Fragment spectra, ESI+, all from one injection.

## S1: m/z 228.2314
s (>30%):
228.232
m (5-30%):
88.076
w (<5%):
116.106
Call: Ion C14H30NO+, likely [M+H]+ of C14H29NO; structure open. A better scan would help confirm this. Elutes at 7.0 min.
Candidates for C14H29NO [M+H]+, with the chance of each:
- 26% Tetradecanamide, CCCCCCCCCCCCCC(N)=O
- 10% N-hexyloctanamide, CCCCCCCC(=O)NCCCCCC
- 7% N-hexyl-6-methylheptanamide, CCCCCCNC(=O)CCCCC(C)C
- 3% CC(=O)NCCCCCCCCCC(C)C (in silico)
- 54% none of these
Annotated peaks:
- 88.076 C4H10NO+
- 116.106 C6H14NO+
- 228.232 C14H30NO+ precursor

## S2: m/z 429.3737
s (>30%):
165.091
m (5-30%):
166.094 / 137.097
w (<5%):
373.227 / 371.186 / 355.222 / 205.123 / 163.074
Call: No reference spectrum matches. Tentative formulas, best first: C29H49O2+ (40% of fragment height). Low-mass fragments fit 165.091 C10H13O2+. Elutes at 7.4 min.

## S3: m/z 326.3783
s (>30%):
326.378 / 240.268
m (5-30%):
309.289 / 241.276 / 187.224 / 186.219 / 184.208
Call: The ion is C22H48N+. Likely class: Organonitrogen compounds. A better scan would help confirm this. Elutes at 7.6 min.
Annotated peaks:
- 240.268 C16H34N+ (C6H14 lost)
- 326.378 C22H48N+ precursor

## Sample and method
Organism: Mus musculus
Instrument: impact
Sample: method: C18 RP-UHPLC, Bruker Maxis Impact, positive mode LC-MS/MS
